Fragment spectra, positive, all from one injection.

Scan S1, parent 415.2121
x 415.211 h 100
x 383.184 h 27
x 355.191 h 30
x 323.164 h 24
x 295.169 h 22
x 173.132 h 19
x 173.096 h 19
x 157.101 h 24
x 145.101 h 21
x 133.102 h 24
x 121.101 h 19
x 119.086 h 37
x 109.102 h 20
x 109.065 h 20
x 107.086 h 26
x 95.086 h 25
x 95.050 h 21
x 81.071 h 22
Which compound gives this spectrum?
Best ion formula, uncertain: C24H31O6+. (p = 0.80). Retention time: 10.1 min.
Peak assignments: m/z 81.071 C6H9+; m/z 95.050 C6H7O+; m/z 95.086 C7H11+; m/z 107.086 C8H11+; m/z 109.065 C7H9O+; m/z 109.102 C8H13+; m/z 119.086 C9H11+; m/z 121.101 C9H13+; m/z 133.102 C10H13+; m/z 145.101 C11H13+; m/z 157.101 C12H13+; m/z 173.096 C12H13O+; m/z 173.132 C13H17+; m/z 295.169 C20H23O2+; m/z 355.191 C22H27O4+; m/z 415.211 precursor

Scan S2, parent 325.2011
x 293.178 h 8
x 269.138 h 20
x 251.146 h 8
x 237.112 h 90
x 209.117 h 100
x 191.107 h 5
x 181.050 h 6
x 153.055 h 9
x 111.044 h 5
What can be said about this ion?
C18H29O5+; most likely C18H28O5 as [M+H]+. No structure assigned. (p = 0.83). Retention time: 10.1 min.
Peak assignments: m/z 111.044 C6H7O2+; m/z 153.055 C8H9O3+; m/z 181.050 C9H9O4+; m/z 191.107 C12H15O2+; m/z 209.117 C12H17O3+; m/z 237.112 C13H17O4+; m/z 269.138 C14H21O5+

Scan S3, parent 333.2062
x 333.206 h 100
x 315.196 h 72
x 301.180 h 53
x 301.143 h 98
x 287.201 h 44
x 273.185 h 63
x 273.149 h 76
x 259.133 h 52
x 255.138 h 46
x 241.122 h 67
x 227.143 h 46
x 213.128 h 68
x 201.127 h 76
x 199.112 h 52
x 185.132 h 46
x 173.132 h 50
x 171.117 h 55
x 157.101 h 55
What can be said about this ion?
Composition C20H29O4+; not identified further. (p = 1.00). Retention time: 10.1 min.
Peak assignments: m/z 157.101 C12H13+; m/z 171.117 C13H15+; m/z 173.132 C13H17+; m/z 199.112 C14H15O+; m/z 201.127 C14H17O+; m/z 213.128 C15H17O+; m/z 227.143 C16H19O+; m/z 255.138 C17H19O2+; m/z 273.149 C17H21O3+; m/z 287.201 C19H27O2+; m/z 301.180 C19H25O3+; m/z 315.196 C20H27O3+; m/z 333.206 precursor

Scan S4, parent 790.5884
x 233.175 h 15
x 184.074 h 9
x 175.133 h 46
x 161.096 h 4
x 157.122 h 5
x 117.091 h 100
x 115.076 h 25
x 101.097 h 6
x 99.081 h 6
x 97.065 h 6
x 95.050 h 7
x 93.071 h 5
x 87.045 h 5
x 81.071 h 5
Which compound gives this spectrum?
[M+NH4]+ of C39H80O14, probably CC(O)COC(C)COC(C)COC(C)COC(C)COC(C)COC(C)COC(C)COC(C)COC(C)COC(C)COC(C)COC(C)CO. Class: Organooxygen compounds. (p = 0.73). Retention time: 10.1 min.
Chance of each structure for C39H80O14 [M+NH4]+: CC(O)COC(C)COC(C)COC(C)COC(C)COC(C)COC(C)COC(C)COC(C)COC(C)COC(C)COC(C)COC(C)CO: 0.73; something else: 0.27
Peak assignments: m/z 81.071 C6H9+; m/z 87.045 C4H7O2+; m/z 93.071 C7H9+; m/z 95.050 C6H7O+; m/z 97.065 C6H9O+; m/z 99.081 C6H11O+; m/z 101.097 C6H13O+; m/z 115.076 C6H11O2+; m/z 117.091 C6H13O2+; m/z 161.096 C11H13O+; m/z 175.133 C9H19O3+; m/z 233.175 C12H25O4+

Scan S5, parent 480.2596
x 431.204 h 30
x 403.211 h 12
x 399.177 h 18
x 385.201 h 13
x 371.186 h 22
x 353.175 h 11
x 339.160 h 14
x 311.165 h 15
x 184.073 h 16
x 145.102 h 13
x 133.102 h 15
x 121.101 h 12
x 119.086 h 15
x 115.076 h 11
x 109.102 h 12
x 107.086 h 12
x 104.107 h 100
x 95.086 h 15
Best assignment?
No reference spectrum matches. Formula: undetermined. Fragments with one fitting formula: 145.102 C11H13+, 133.102 C10H13+, 121.101 C9H13+, 119.086 C9H11+, 115.076 C6H11O2+, 109.102 C8H13+, 107.086 C8H11+, 104.107 C5H14NO+, 95.086 C7H11+. Possible markers: 104.107 (choline). Retention time: 10.1 min.

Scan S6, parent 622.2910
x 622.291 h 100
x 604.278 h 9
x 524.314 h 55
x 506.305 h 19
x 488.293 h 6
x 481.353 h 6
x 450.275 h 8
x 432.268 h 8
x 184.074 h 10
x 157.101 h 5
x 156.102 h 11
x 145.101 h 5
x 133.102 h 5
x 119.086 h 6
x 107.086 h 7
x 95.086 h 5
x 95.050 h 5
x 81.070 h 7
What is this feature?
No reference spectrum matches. Formula: undetermined. Neutral losses: H3PO4 to 524.314. Fragments with one fitting formula: 157.101 C12H13+, 156.102 C8H14NO2+, 145.101 C11H13+, 133.102 C10H13+, 119.086 C9H11+, 107.086 C8H11+, 95.086 C7H11+, 95.050 C6H7O+, 81.070 C6H9+. Retention time: 10.2 min.

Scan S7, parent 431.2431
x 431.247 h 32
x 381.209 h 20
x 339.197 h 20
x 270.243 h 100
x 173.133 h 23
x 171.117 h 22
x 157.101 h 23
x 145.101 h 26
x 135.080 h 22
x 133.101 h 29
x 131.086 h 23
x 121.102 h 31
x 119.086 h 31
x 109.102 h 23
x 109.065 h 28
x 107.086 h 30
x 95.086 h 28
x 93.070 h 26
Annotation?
C25H35O6+; most likely C25H34O6 as [M+H]+. No structure assigned. (p = 0.79). Retention time: 10.2 min.
Peak assignments: m/z 93.070 C7H9+; m/z 95.086 C7H11+; m/z 107.086 C8H11+; m/z 109.065 C7H9O+; m/z 109.102 C8H13+; m/z 119.086 C9H11+; m/z 121.102 C9H13+; m/z 131.086 C10H11+; m/z 133.101 C10H13+; m/z 135.080 C9H11O+; m/z 145.101 C11H13+; m/z 157.101 C12H13+; m/z 171.117 C13H15+; m/z 173.133 C13H17+; m/z 339.197 C22H27O3+; m/z 381.209 C24H29O4+; m/z 431.247 precursor

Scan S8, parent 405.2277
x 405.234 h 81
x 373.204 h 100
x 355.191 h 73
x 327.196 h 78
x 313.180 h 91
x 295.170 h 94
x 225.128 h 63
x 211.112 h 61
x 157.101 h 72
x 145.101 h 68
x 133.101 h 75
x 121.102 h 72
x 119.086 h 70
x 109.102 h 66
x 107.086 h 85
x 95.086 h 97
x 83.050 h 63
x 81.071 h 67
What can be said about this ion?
Best ion formula, uncertain: C23H33O6+. (p = 0.88). Retention time: 10.3 min.
Peak assignments: m/z 81.071 C6H9+; m/z 83.050 C5H7O+; m/z 95.086 C7H11+; m/z 107.086 C8H11+; m/z 109.102 C8H13+; m/z 119.086 C9H11+; m/z 121.102 C9H13+; m/z 133.101 C10H13+; m/z 145.101 C11H13+; m/z 157.101 C12H13+; m/z 211.112 C15H15O+; m/z 225.128 C16H17O+; m/z 295.170 C20H23O2+; m/z 313.180 C20H25O3+; m/z 327.196 C21H27O3+; m/z 355.191 C22H27O4+; m/z 405.234 precursor

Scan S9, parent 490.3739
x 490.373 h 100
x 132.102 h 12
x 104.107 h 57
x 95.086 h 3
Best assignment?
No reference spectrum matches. Tentative formulas, best first: C26H52NO7+, score 0.80. Fragments with one fitting formula: 104.107 C5H14NO+. Possible markers: 104.107 (choline). Retention time: 10.3 min.

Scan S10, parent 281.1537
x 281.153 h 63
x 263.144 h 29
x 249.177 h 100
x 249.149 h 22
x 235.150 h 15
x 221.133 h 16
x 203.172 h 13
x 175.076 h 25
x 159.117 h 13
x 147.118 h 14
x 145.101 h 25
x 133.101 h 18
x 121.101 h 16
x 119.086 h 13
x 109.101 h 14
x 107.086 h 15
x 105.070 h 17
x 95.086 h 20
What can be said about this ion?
Composition C19H21O2+; not identified further. This scan alone may not settle the call. (p = 0.97). Retention time: 10.3 min.
Peak assignments: m/z 95.086 C7H11+; m/z 105.070 C8H9+; m/z 107.086 C8H11+; m/z 109.101 C8H13+; m/z 119.086 C9H11+; m/z 121.101 C9H13+; m/z 133.101 C10H13+; m/z 145.101 C11H13+; m/z 147.118 C11H15+; m/z 159.117 C12H15+; m/z 175.076 C11H11O2+; m/z 221.133 C17H17+; m/z 235.150 C18H19+; m/z 263.144 C19H19O+; m/z 281.153 precursor

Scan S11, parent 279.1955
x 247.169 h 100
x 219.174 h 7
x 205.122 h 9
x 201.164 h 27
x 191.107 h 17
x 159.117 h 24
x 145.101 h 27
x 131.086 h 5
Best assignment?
Composition C17H27O3+; not identified further. Retention time: 10.3 min.

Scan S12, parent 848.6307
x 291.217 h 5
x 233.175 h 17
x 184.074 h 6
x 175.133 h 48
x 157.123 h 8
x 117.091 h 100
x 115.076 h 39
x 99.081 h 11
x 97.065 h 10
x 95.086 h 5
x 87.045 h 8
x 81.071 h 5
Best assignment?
[M+NH4]+ of C42H86O15, probably CC(O)COC(C)COC(C)COC(C)COC(C)COC(C)COC(C)COC(C)COC(C)COC(C)COC(C)COC(C)COC(C)COC(C)CO. (p = 0.77). Retention time: 10.3 min.
Chance of each structure for C42H86O15 [M+NH4]+: CC(O)COC(C)COC(C)COC(C)COC(C)COC(C)COC(C)COC(C)COC(C)COC(C)COC(C)COC(C)COC(C)COC(C)CO: 0.77; something else: 0.23
Peak assignments: m/z 81.071 C6H9+; m/z 87.045 C4H7O2+; m/z 95.086 C7H11+; m/z 97.065 C6H9O+; m/z 99.081 C6H11O+; m/z 115.076 C6H11O2+; m/z 117.091 C6H13O2+; m/z 157.123 C9H17O2+; m/z 175.133 C9H19O3+; m/z 233.175 C12H25O4+; m/z 291.217 C15H31O5+

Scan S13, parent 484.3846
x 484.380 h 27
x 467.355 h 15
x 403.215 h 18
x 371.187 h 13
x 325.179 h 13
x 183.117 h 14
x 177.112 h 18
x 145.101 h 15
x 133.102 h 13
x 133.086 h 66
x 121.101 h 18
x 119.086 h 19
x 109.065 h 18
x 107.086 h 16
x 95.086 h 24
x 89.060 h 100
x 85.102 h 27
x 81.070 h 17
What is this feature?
C24H54NO8+; most likely C24H50O8 as [M+NH4]+. No structure assigned. This scan alone may not settle the call. (p = 0.87). Retention time: 10.3 min.
Chance of each structure for C24H50O8 [M+NH4]+: CCCCCCCCCCOCCOCCOCCOCCOCCOCCOCCO: 0.33; something else: 0.67
Peak assignments: m/z 81.070 C6H9+; m/z 85.102 C6H13+; m/z 89.060 C4H9O2+; m/z 95.086 C7H11+; m/z 107.086 C8H11+; m/z 109.065 C7H9O+; m/z 119.086 C9H11+; m/z 121.101 C9H13+; m/z 133.086 C6H13O3+; m/z 133.102 C10H13+; m/z 145.101 C11H13+; m/z 183.117 C14H15+

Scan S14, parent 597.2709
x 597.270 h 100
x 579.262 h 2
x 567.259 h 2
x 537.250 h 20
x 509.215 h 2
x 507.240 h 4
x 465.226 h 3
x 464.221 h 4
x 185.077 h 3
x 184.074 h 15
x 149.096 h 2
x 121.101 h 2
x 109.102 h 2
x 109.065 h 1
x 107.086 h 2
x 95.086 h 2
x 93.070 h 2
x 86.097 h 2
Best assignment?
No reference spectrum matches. Formula: undetermined. Neutral losses: C2H4O2 to 537.250. Fragments with one fitting formula: 121.101 C9H13+, 109.102 C8H13+, 109.065 C7H9O+, 107.086 C8H11+, 95.086 C7H11+, 93.070 C7H9+, 86.097 C5H12N+. Retention time: 10.3 min.

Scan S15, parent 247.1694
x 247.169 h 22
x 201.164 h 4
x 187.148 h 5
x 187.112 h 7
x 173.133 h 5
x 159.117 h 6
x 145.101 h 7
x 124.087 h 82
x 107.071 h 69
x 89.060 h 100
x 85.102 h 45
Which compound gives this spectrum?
Composition C16H23O2+; not identified further. Retention time: 10.4 min.

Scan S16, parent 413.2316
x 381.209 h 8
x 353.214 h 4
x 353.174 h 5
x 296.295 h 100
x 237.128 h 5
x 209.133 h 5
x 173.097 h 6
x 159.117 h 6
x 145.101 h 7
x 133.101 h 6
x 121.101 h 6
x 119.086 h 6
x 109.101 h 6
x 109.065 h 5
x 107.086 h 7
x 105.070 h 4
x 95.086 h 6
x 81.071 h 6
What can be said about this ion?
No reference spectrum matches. Formula: undetermined. Fragments with one fitting formula: 159.117 C12H15+, 145.101 C11H13+, 133.101 C10H13+, 121.101 C9H13+, 119.086 C9H11+, 109.101 C8H13+, 107.086 C8H11+, 95.086 C7H11+, 81.071 C6H9+. Retention time: 10.4 min.

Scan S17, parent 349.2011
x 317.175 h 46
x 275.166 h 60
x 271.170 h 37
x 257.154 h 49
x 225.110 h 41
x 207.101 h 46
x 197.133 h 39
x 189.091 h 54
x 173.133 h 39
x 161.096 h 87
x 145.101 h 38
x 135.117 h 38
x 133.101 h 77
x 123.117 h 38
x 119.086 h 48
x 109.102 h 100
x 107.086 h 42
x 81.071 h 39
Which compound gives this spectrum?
C20H29O5+; most likely C20H28O5 as [M+H]+. No structure assigned. (p = 0.83). Retention time: 10.4 min.
Chance of each structure for C20H28O5 [M+H]+: CC(=O)OC1CCC(=O)C2(CC(=O)OC2C=C(C)CCC=C(C)C)C1: 0.14; COC(=O)CC12CC(OC1C=C(C)C=CC=C(C)C)C(OC)CC2=O (in silico): 0.03; COC(=O)CC1CCC2C3CC(=O)CC3(C)CCC2C12COC(=O)C2: 0.03; something else: 0.80
Peak assignments: m/z 81.071 C6H9+; m/z 107.086 C8H11+; m/z 109.102 C8H13+; m/z 119.086 C9H11+; m/z 123.117 C9H15+; m/z 133.101 C10H13+; m/z 135.117 C10H15+; m/z 145.101 C11H13+; m/z 161.096 C11H13O+; m/z 173.133 C13H17+; m/z 189.091 C12H13O2+; m/z 197.133 C15H17+; m/z 207.101 C12H15O3+; m/z 257.154 C17H21O2+; m/z 271.170 C18H23O2+; m/z 275.166 C17H23O3+; m/z 317.175 C19H25O4+

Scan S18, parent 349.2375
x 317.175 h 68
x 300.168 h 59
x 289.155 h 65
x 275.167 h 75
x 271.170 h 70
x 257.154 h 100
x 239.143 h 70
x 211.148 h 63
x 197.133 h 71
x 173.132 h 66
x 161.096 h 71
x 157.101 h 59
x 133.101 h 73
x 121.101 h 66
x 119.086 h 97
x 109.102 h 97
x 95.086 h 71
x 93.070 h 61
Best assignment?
C21H33O4+; most likely C21H32O4 as [M+H]+. No structure assigned. (p = 0.94). Retention time: 10.4 min.
Peak assignments: m/z 93.070 C7H9+; m/z 95.086 C7H11+; m/z 109.102 C8H13+; m/z 119.086 C9H11+; m/z 121.101 C9H13+; m/z 133.101 C10H13+; m/z 157.101 C12H13+; m/z 161.096 C11H13O+; m/z 173.132 C13H17+; m/z 271.170 C18H23O2+

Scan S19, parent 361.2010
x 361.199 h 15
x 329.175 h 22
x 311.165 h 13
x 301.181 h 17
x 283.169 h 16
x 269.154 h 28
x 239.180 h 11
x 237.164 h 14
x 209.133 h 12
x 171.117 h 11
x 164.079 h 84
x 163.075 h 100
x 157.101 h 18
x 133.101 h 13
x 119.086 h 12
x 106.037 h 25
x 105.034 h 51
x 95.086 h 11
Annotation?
C21H29O5+; most likely C21H28O5 as [M+H]+. No structure assigned. (p = 0.71). Retention time: 10.4 min.
Peak assignments: m/z 95.086 C7H11+; m/z 105.034 C7H5O+; m/z 119.086 C9H11+; m/z 133.101 C10H13+; m/z 157.101 C12H13+; m/z 163.075 C10H11O2+; m/z 171.117 C13H15+; m/z 209.133 C16H17+; m/z 237.164 C18H21+; m/z 239.180 C18H23+; m/z 269.154 C18H21O2+; m/z 283.169 C19H23O2+; m/z 301.181 C19H25O3+; m/z 311.165 C20H23O3+; m/z 329.175 C20H25O4+; m/z 361.199 precursor

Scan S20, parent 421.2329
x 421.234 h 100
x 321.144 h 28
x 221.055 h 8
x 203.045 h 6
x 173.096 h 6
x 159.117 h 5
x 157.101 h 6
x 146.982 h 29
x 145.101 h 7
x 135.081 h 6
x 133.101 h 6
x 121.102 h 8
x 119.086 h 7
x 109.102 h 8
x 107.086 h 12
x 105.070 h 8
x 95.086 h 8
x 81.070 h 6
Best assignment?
[M+Na]+ of C18H39O7P, probably Tri(butoxyethyl)phosphate, CCCCOCCOP(=O)(OCCOCCCC)OCCOCCCC. This scan alone may not settle the call. (p = 0.73). Retention time: 10.4 min.
Chance of each structure for C18H39O7P [M+Na]+: Tri(butoxyethyl)phosphate, CCCCOCCOP(=O)(OCCOCCCC)OCCOCCCC: 0.77; tris[2-(2-methylpropoxy)ethyl] phosphate, CC(C)COCCOP(=O)(OCCOCC(C)C)OCCOCC(C)C: 0.07; something else: 0.16
Peak assignments: m/z 81.070 C6H9+; m/z 95.086 C7H11+; m/z 105.070 C8H9+; m/z 107.086 C8H11+; m/z 109.102 C8H13+; m/z 119.086 C9H11+; m/z 121.102 C9H13+; m/z 133.101 C10H13+; m/z 135.081 C9H11O+; m/z 145.101 C11H13+; m/z 146.982 C2H5NaO4P+; m/z 157.101 C12H13+; m/z 159.117 C12H15+; m/z 173.096 C12H13O+; m/z 203.045 C6H13NaO4P+; m/z 221.055 C6H15NaO5P+; m/z 321.144 C12H27NaO6P+; m/z 421.234 precursor

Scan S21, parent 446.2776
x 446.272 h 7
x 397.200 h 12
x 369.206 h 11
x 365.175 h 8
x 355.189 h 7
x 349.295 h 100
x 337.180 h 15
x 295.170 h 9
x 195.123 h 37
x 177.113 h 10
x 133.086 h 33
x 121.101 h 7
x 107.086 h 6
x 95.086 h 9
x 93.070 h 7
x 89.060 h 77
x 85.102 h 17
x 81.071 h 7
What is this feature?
[M+NH4]+ of C19H40O8S; a weak lead is CCCCCCCCCCCOCCOCCOCCOCCOS(=O)(=O)O or something close to it. Class: Organic sulfuric acids and derivatives. (p = 0.55). Retention time: 10.5 min.
Chance of each structure for C19H40O8S [M+NH4]+: CCCCCCCCCCCOCCOCCOCCOCCOS(=O)(=O)O: 0.55; something else: 0.45
Peak assignments: m/z 81.071 C6H9+; m/z 85.102 C6H13+; m/z 89.060 C4H9O2+; m/z 93.070 C7H9+; m/z 95.086 C7H11+; m/z 107.086 C8H11+; m/z 121.101 C9H13+; m/z 133.086 C6H13O3+; m/z 177.113 C8H17O4+; m/z 195.123 C8H19O5+; m/z 349.295 C19H41O5+

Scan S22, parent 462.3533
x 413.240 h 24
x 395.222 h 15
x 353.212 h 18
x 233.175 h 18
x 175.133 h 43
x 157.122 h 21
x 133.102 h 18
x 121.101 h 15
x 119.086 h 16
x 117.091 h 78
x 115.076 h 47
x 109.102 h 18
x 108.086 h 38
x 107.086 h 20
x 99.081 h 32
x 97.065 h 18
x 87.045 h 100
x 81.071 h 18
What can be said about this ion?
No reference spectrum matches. Formula: undetermined. Fragments with one fitting formula: 133.102 C10H13+, 121.101 C9H13+, 119.086 C9H11+, 117.091 C6H13O2+, 115.076 C6H11O2+, 109.102 C8H13+, 107.086 C8H11+, 99.081 C6H11O+, 97.065 C6H9O+, 87.045 C4H7O2+, 81.071 C6H9+. Retention time: 10.5 min.

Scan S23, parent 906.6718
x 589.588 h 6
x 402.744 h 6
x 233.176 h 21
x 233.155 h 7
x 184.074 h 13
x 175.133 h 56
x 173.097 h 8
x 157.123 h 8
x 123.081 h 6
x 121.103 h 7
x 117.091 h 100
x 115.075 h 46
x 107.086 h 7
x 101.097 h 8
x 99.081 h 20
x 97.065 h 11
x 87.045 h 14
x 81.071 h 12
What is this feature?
[M+NH4]+ of C45H92O16, probably CC(O)COC(C)COC(C)COC(C)COC(C)COC(C)COC(C)COC(C)COC(C)COC(C)COC(C)COC(C)COC(C)COC(C)COC(C)CO. Class: Organooxygen compounds. (p = 0.75). Retention time: 10.5 min.
Chance of each structure for C45H92O16 [M+NH4]+: CC(O)COC(C)COC(C)COC(C)COC(C)COC(C)COC(C)COC(C)COC(C)COC(C)COC(C)COC(C)COC(C)COC(C)COC(C)CO: 0.75; something else: 0.25
Peak assignments: m/z 81.071 C6H9+; m/z 87.045 C4H7O2+; m/z 97.065 C6H9O+; m/z 99.081 C6H11O+; m/z 101.097 C6H13O+; m/z 107.086 C8H11+; m/z 115.075 C6H11O2+; m/z 117.091 C6H13O2+; m/z 123.081 C8H11O+; m/z 157.123 C9H17O2+; m/z 173.097 C12H13O+; m/z 175.133 C9H19O3+; m/z 184.074 C9H12O4+•; m/z 233.155 C15H21O2+; m/z 233.176 C12H25O4+

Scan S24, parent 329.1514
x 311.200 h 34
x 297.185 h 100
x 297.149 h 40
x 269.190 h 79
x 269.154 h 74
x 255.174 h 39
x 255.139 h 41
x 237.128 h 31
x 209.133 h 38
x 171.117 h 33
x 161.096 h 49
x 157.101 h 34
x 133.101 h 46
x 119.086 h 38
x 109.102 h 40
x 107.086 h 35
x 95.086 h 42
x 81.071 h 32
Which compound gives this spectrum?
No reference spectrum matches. Formula: undetermined. Fragments with one fitting formula: 171.117 C13H15+, 157.101 C12H13+, 133.101 C10H13+, 119.086 C9H11+, 109.102 C8H13+, 107.086 C8H11+, 95.086 C7H11+, 81.071 C6H9+. Retention time: 10.5 min.

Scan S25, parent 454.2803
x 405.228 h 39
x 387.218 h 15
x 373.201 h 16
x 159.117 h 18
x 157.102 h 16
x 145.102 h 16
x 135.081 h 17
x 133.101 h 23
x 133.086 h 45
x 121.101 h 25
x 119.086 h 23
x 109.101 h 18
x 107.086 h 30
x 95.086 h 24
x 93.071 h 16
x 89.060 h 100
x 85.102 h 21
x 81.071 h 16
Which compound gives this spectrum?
C24H40NO7+; most likely C24H36O7 as [M+NH4]+. No structure assigned. (p = 0.82). Retention time: 10.6 min.
Peak assignments: m/z 81.071 C6H9+; m/z 85.102 C6H13+; m/z 93.071 C7H9+; m/z 95.086 C7H11+; m/z 107.086 C8H11+; m/z 109.101 C8H13+; m/z 119.086 C9H11+; m/z 121.101 C9H13+; m/z 133.101 C10H13+; m/z 135.081 C9H11O+; m/z 145.102 C11H13+; m/z 157.102 C12H13+; m/z 159.117 C12H15+; m/z 373.201 C22H29O5+; m/z 387.218 C23H31O5+; m/z 405.228 C23H33O6+

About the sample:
Source given for the study: environmental samples
Instrument: Q Exactive
Preparation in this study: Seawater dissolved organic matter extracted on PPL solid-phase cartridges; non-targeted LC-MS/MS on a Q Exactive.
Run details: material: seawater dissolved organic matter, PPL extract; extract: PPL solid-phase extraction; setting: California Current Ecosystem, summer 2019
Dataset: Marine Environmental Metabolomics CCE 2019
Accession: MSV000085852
